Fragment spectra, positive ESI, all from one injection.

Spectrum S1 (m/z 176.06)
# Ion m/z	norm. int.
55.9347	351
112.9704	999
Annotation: Reads as inorganic or metal-containing ion. A better scan would help confirm this. RT 316 s.

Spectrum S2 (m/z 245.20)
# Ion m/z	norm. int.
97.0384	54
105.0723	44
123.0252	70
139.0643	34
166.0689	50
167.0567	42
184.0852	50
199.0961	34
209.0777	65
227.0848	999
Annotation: Reads as inorganic or metal-containing ion. A better scan would help confirm this. RT 316 s.

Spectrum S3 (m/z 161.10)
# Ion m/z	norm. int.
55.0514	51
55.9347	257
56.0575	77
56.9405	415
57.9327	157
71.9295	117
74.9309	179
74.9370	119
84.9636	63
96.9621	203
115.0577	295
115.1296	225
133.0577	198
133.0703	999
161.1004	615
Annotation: Reads as inorganic or metal-containing ion. A better scan would help confirm this. RT 330 s.

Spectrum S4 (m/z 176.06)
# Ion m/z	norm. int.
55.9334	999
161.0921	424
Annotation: Reads as inorganic or metal-containing ion. A better scan would help confirm this. RT 311 s.

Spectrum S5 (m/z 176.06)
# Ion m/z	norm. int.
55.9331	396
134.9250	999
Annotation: Reads as inorganic or metal-containing ion. A better scan would help confirm this. RT 329 s.

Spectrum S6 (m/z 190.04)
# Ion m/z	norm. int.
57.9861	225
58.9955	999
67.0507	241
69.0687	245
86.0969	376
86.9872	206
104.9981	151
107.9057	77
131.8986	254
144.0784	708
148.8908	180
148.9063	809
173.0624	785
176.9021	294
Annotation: Reads as inorganic or metal-containing ion. A better scan would help confirm this. RT 324 s.

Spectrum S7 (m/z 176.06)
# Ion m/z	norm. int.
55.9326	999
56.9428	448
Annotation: Reads as inorganic or metal-containing ion. A better scan would help confirm this. RT 332 s.

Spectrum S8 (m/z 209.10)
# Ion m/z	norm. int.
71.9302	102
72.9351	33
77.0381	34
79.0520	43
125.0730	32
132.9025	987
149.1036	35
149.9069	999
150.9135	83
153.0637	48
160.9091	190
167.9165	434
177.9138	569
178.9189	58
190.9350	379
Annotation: Reads as inorganic or metal-containing ion. RT 318 s.

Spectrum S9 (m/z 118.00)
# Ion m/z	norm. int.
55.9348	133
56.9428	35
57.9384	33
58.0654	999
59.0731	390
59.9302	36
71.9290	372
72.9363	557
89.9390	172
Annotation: Reads as inorganic or metal-containing ion. RT 328 s.

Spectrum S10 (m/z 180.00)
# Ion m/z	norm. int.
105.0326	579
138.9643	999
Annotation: Reads as inorganic or metal-containing ion. A better scan would help confirm this. RT 313 s.

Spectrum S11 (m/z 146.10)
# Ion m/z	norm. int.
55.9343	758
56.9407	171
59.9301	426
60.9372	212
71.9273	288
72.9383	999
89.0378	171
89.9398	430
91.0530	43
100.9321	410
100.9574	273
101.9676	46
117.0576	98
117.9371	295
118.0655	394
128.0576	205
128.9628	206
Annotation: Reads as inorganic or metal-containing ion. RT 307 s.

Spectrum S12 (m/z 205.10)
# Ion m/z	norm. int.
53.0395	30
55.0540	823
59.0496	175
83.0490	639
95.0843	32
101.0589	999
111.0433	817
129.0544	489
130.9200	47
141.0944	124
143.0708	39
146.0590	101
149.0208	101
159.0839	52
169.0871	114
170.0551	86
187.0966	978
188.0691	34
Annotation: Reads as inorganic or metal-containing ion. A better scan would help confirm this. RT 325 s.

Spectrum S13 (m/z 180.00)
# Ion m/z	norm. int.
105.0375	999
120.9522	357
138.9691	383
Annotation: Reads as inorganic or metal-containing ion. A better scan would help confirm this. RT 310 s.

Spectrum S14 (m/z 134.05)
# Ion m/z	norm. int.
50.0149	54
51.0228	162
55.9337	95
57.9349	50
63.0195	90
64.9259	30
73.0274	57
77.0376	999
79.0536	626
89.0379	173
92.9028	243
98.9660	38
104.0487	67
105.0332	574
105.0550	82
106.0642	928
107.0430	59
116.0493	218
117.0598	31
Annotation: Reads as inorganic or metal-containing ion. A better scan would help confirm this. RT 304 s.

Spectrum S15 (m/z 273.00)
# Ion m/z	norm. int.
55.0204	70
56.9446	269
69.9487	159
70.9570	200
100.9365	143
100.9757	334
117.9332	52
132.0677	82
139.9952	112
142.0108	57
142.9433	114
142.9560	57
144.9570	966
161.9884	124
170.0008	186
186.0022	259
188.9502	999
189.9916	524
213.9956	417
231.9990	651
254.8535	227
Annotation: Reads as inorganic or metal-containing ion. A better scan would help confirm this. RT 311 s.

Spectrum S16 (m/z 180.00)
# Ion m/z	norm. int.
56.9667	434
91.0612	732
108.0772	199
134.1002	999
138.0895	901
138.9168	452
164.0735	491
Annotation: Reads as inorganic or metal-containing ion. A better scan would help confirm this. RT 323 s.

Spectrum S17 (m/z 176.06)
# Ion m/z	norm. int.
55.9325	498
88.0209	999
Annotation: Reads as inorganic or metal-containing ion. A better scan would help confirm this. RT 324 s.

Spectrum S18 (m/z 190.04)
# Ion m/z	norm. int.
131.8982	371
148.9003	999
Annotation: Reads as inorganic or metal-containing ion. A better scan would help confirm this. RT 332 s.

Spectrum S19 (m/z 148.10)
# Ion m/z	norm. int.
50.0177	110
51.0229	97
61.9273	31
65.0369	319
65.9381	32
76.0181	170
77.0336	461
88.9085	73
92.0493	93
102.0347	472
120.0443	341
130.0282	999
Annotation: Reads as inorganic or metal-containing ion. A better scan would help confirm this. RT 322 s.

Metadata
Sample origin: Mus musculus
Instrument: ABI Sciex 5600 TripleTOF
Study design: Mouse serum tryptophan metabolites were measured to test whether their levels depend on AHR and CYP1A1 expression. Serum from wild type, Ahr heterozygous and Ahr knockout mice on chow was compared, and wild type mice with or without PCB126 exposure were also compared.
Material: serum
Genotype: Ahr knockout (Ahr-/-)
Treatment: none (chow diet)
Dataset: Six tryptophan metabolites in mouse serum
